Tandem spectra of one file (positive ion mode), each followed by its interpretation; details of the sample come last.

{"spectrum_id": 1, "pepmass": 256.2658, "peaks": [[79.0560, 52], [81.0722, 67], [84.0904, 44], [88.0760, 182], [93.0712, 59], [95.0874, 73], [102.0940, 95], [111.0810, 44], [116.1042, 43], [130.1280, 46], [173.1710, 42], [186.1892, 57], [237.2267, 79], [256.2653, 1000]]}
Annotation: Tentative composition C16H34NO+. A better scan would help confirm this. Elutes at 4.1 min.

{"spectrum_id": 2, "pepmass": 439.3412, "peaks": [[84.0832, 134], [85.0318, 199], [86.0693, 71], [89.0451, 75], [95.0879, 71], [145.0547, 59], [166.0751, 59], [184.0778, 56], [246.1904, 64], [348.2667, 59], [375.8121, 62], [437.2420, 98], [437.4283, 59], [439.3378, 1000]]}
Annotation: Tentative composition C24H48NaO5+. Another ion of the same compound would help confirm this. Elutes at 4.1 min.

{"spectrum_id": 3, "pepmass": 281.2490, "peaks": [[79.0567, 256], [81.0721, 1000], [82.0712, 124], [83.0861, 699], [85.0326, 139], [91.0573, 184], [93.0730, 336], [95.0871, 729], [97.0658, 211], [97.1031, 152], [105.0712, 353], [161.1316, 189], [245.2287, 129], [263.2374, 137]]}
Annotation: Ion formula C18H33O2+; adduct and structure open. Elutes at 4.2 min.

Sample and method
Instrument: maXis
Preparation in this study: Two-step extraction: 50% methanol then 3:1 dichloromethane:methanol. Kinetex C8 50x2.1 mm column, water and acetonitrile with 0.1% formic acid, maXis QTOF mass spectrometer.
Sample: run type: pooled QC
Project: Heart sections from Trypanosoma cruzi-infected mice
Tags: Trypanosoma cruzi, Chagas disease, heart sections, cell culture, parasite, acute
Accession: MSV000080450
